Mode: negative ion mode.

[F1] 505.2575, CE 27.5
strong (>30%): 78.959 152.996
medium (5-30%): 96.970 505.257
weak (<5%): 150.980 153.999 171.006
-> Formula candidates: C24H42O9P- (score 0.89, explains 96%). If right, neutral C24H43O9P, [M-H]-. Assuming C24H42O9P-: assigned ions: 152.996 C3H6O5P-, 96.970 H2O4P-, 78.959 O3P-. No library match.

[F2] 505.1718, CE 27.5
strong (>30%): 133.014 [C4H5O5-] 268.038 [C15H8O5-•] 283.061 [C16H11O5-] 371.150 [C21H23O6- (C4H6O5 lost)]
medium (5-30%): 59.014 [C2H3O2-] 71.014 [C3H3O2-] 115.004 [C4H3O4-] 284.064 309.149 327.160 [C20H23O4- (C5H6O7 lost)]
-> Tentative composition C25H29O11-.

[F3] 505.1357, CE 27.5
strong (>30%): 134.038 [C8H6O2-•] 150.032 [C8H6O3-•] 151.040 [C8H7O3-] 165.056 [C9H9O3-] 193.051 [C10H9O4-] 389.124 [C20H21O8- (C4H4O4 lost)]
medium (5-30%): 149.061 [C9H9O2-] 178.027 [C9H6O4-•] 181.051 [C9H9O4-] 341.103 [C19H17O6- (C5H8O6 lost)]
-> [M-H]- of C24H26O12; best candidate, uncertain: Feruloylmalate(4-O-8)Coniferyl alcohol-2, COc1cc(C(O)C(CO)Oc2ccc(C=CC(=O)OC(CC(=O)O)C(=O)O)cc2OC)ccc1O.
Possible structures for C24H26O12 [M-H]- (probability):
0.64 Feruloylmalate(4-O-8)Coniferyl alcohol-2, COc1cc(C(O)C(CO)Oc2ccc(C=CC(=O)OC(CC(=O)O)C(=O)O)cc2OC)ccc1O
0.36 none of these

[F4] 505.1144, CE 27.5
strong (>30%): 121.030 [C7H5O2-]
medium (5-30%): 78.959 152.996 417.098 [C24H17O7- (C3H4O3 lost)] 505.115 [precursor]
weak (<5%): 122.032 181.066 197.061 225.056 313.072 [C17H13O6- (C10H8O4 lost)]
-> Tentative composition C27H21O10-.

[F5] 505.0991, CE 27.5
strong (>30%): 271.025 300.028 [C15H8O7-•] 301.035 505.099 [precursor]
medium (5-30%): 59.014 [C2H3O2-] 71.014 [C3H3O2-] 101.025 [C4H5O3-] 151.004 243.030 [C13H7O5-] 255.030
-> Tentatively Quercetin-3-O-glucosyl-6''-acetate, CC(=O)OCC1OC(Oc2c(-c3ccc(O)c(O)c3)oc3cc(O)cc(O)c3c2=O)C(O)C(O)C1O or a related isomer (C23H22O13, [M-H]-).
Possible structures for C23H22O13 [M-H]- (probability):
0.55 Quercetin-3-O-glucosyl-6''-acetate, CC(=O)OCC1OC(Oc2c(-c3ccc(O)c(O)c3)oc3cc(O)cc(O)c3c2=O)C(O)C(O)C1O
0.07 CC(=O)OC1C(Oc2c(-c3ccc(O)c(O)c3)oc3cc(O)cc(O)c3c2=O)OC(CO)C(O)C1O
0.38 none of these

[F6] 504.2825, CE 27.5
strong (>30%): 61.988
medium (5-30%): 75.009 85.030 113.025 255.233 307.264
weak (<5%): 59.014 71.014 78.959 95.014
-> Low-mass fragments fit 113.025 C5H5O3-, 85.030 C4H5O2-, 75.009 C2H3O3-. Formula candidates: C24H42NO10- (score 0.29, explains 80%). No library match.

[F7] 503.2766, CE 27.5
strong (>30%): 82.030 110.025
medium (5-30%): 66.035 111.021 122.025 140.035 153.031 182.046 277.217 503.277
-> Low-mass fragments fit 153.031 C6H5N2O3-, 140.035 C6H6NO3-, 110.025 C5H4NO2-, 82.030 C4H4NO-, 66.035 C4H4N-. Formula: undetermined. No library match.

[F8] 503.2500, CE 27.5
strong (>30%): 59.014 [C2H3O2-] 71.014 [C3H3O2-]
medium (5-30%): 85.030 [C4H5O2-] 96.960 98.956 101.024 [C4H5O3-] 113.025 [C5H5O3-] 127.051 417.165 503.246 [precursor]
-> Tentative composition C24H39O11-.

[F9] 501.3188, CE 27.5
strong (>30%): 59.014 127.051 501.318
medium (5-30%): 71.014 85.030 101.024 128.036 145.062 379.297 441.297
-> Low-mass fragments fit 145.062 C5H9N2O3-, 128.036 C5H6NO3-, 127.051 C5H7N2O2-, 101.024 C4H5O3-, 85.030 C4H5O2-, 71.014 C3H3O2-, 59.014 C2H3O2-. Formula candidates: C25H45N2O8- (score 0.48, explains 86%). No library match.

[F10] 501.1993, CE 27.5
strong (>30%): 119.050 [C8H7O-] 180.067 [C9H10NO3-] 457.174 [C22H25N4O7- (C2H4O lost)]
medium (5-30%): 73.041 [C2H5N2O-] 96.960 99.020 [C3H3N2O2-] 130.062 [C4H8N3O2-] 169.073 202.051 [C11H8NO3-] 250.120 [C12H16N3O3-]
-> Tentative composition C24H29N4O8-.

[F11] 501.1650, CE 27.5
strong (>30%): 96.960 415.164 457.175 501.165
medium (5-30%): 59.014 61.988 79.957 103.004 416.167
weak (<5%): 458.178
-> Precursor loses C3H2O3 to 415.164. Low-mass fragments fit 103.004 C3H3O4-, 59.014 C2H3O2-. Formula: undetermined. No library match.

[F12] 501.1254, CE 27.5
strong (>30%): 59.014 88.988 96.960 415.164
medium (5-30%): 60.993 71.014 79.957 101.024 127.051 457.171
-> Low-mass fragments fit 127.051 C5H7N2O2-, 101.024 C4H5O3-, 71.014 C3H3O2-, 59.014 C2H3O2-. Formula: undetermined. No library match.

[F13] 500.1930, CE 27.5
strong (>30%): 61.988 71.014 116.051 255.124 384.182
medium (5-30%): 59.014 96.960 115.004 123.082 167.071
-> Low-mass fragments fit 123.082 C8H11O-, 116.051 C8H6N-, 115.004 C4H3O4-, 71.014 C3H3O2-, 59.014 C2H3O2-. Formula: undetermined. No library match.

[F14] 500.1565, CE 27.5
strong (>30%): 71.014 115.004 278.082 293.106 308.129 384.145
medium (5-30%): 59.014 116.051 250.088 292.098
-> Low-mass fragments fit 116.051 C8H6N-, 115.004 C4H3O4-, 71.014 C3H3O2-, 59.014 C2H3O2-. Formula: undetermined. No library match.

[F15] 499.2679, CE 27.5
strong (>30%): 59.014 [C2H3O2-] 152.996 [C3H6O5P-] 271.228 [C16H31O3-] 499.268 [precursor]
medium (5-30%): 78.959 [O3P-] 171.007 [C3H8O6P-] 227.033 [C6H12O7P-] 245.043 272.231
weak (<5%): 96.970
-> Tentatively the lipid LPG 16:0;O (C22H45O10P, [M-H]-).

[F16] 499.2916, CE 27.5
strong (>30%): 277.217 [C18H29O2-] 291.233 [C19H31O2-]
medium (5-30%): 59.014 [C2H3O2-] 71.014 [C3H3O2-] 73.030 [C3H5O2-] 113.024 [C5H5O3-] 271.227 278.219 292.236 319.228 [C20H31O3- (C6H12O6 lost)]
-> Tentative composition C26H43O9-.

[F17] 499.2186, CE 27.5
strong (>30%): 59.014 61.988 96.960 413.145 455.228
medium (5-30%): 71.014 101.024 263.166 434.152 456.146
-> Tentative composition C24H35O11-.

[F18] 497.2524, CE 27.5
strong (>30%): 269.212 [C16H29O3-]
medium (5-30%): 59.014 [C2H3O2-] 71.050 [C4H7O-] 78.959 [O3P-] 152.996 [C3H6O5P-] 197.191 [C13H25O-] 223.207 [C15H27O-] 225.223 [C15H29O-] 270.216 497.251 [precursor]
-> Tentatively the lipid LPG 16:1;O (C22H43O10P, [M-H]-).

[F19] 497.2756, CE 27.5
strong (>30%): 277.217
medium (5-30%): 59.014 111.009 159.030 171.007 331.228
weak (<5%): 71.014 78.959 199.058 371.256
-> Low-mass fragments fit 159.030 C6H7O5-, 111.009 C5H3O3-, 59.014 C2H3O2-. Formula: undetermined. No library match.

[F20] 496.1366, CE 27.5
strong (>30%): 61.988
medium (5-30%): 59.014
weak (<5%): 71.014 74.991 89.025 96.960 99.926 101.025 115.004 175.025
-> Low-mass fragments fit 59.014 C2H3O2-. Formula candidates: C25H26N3O4S2- (score 0.37, explains 95%). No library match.

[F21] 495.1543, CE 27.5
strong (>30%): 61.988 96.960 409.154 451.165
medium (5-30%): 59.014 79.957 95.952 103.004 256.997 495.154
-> Precursor loses CO2 to 451.165, C3H2O3 to 409.154. Low-mass fragments fit 103.004 C3H3O4-, 59.014 C2H3O2-. Formula: undetermined. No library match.

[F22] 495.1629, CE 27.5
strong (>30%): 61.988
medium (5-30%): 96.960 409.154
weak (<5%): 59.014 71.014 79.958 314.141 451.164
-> Formula candidates: C23H31N2O6S2- (score 0.48, explains 88%). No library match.

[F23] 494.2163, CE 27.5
strong (>30%): 78.959 [O3P-] 152.996 [C3H6O5P-]
medium (5-30%): 61.988 431.220
weak (<5%): 88.026 96.970 [H2O4P-] 139.835 171.006 233.098 376.285
-> Ion C21H37NO10P-, likely [M-H]- of C21H38NO10P; structure open.

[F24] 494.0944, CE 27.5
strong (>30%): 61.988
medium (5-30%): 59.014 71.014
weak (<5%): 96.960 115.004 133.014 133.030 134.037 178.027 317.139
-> Low-mass fragments fit 71.014 C3H3O2-, 59.014 C2H3O2-. Formula: undetermined. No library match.

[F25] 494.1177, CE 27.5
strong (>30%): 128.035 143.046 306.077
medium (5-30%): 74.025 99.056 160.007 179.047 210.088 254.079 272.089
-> Low-mass fragments fit 143.046 C5H7N2O3-, 128.035 C5H6NO3-, 99.056 C4H7N2O-, 74.025 C2H4NO2-. Formula candidates: C20H24N5O6S2- (score 0.21, explains 100%). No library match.

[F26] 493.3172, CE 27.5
strong (>30%): 125.097 [C8H13O-] 187.098 [C9H15O4-] 249.186 [C16H25O2-]
medium (5-30%): 97.066 [C6H9O-] 123.082 [C8H11O-] 243.124 [C12H19O5-] 250.190 261.134 [C12H21O6-] 493.319 [precursor]
weak (<5%): 57.035 [C3H5O-]
-> Tentative composition C28H45O7-.

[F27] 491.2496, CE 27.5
strong (>30%): 59.014 [C2H3O2-]
medium (5-30%): 71.014 [C3H3O2-] 96.960 101.024 [C4H5O3-] 116.929 241.135 283.025 329.114 389.218 [C19H33O8- (C4H6O3 lost)]
weak (<5%): 255.030
-> Tentative composition C23H39O11-.

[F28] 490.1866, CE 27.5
strong (>30%): 96.960 [HO4S-] 128.035 [C5H6NO3-] 143.046 [C5H7N2O3-] 306.076 [C10H16N3O6S- (C10H16O3 lost)]
medium (5-30%): 59.014 [C2H3O2-] 74.025 [C2H4NO2-] 160.007 [C5H6NO3S-] 254.078 [C10H12N3O5-] 272.089 [C10H14N3O6-] 449.149 [C17H27N3O9S-•]
-> Tentative composition C20H32N3O9S-.

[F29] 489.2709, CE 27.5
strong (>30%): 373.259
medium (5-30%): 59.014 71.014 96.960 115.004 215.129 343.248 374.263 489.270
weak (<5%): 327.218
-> Tentative composition C24H41O10-.

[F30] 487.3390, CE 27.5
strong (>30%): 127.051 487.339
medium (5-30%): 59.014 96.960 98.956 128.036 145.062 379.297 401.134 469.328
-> Low-mass fragments fit 145.062 C5H9N2O3-, 128.036 C5H6NO3-, 127.051 C5H7N2O2-, 59.014 C2H3O2-. Formula: undetermined. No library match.

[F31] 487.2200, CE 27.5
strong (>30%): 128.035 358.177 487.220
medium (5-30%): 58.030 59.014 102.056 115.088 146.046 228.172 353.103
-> Precursor loses C5H7NO3 to 358.177. Low-mass fragments fit 146.046 C5H8NO4-, 128.035 C5H6NO3-, 115.088 C5H11N2O-, 102.056 C4H8NO2-, 59.014 C2H3O2-, 58.030 C2H4NO-. Formula candidates: C24H31N4O7- (score 0.24, explains 89%). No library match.

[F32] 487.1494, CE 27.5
strong (>30%): 96.960 [HO4S-] 401.149 [C15H29O10S- (C3H2O3 lost)] 443.160 [C17H31O11S- (CO2 lost)] 487.149 [precursor]
medium (5-30%): 59.014 [C2H3O2-] 71.014 [C3H3O2-] 103.004 [C3H3O4-] 341.103 353.103 402.152
-> Ion C18H31O13S-, likely [M-H]- of C18H32O13S; structure open.

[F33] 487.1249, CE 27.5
strong (>30%): 71.014 [C3H3O2-] 115.004 [C4H3O4- (*C(CC(=O)O)C(=O)O)] 267.066 [C16H11O4-] 338.080 [C19H14O6-•] 341.103 [C19H17O6- (C5H6O5 lost)] 353.103 [C20H17O6- (*C(=O)C=Cc1cc(OC)c2c(c1)C(CO)C(c1ccc(O)c(OC)c1)O2)] 371.113
medium (5-30%): 251.072 [C16H11O3-] 279.066 [C17H11O4-] 323.056 [C18H11O6- (C6H12O5 lost)]
-> [M-H]- of C24H24O11, probably COc1cc(C2Oc3c(OC)cc(C=CC(=O)OC(CC(=O)O)C(=O)O)cc3C2CO)ccc1O. Likely class: 2-arylbenzofuran flavonoids.
Possible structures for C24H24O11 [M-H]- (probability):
0.72 COc1cc(C2Oc3c(OC)cc(C=CC(=O)OC(CC(=O)O)C(=O)O)cc3C2CO)ccc1O
0.28 none of these

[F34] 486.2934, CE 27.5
strong (>30%): 98.025 [C4H4NO2-] 129.104 [C6H13N2O-] 130.087 [C6H12NO2-] 338.172 [C16H24N3O5- (C6H16N2O2 lost)] 468.283 [C22H38N5O6- (H2O lost)]
medium (5-30%): 96.009 [C4H2NO2-] 138.093 [C8H12NO-] 181.098 [C9H13N2O2-] 240.172 [C12H22N3O2-] 339.175
-> Ion C22H40N5O7-, likely [M-H]- of C22H41N5O7; structure open.

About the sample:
Organism listed for the study: Raphanus sativus
MS platform: Q Exactive
Data set: Reference metabolome of Raphanus sativus, several tissues, redundant spectra removed
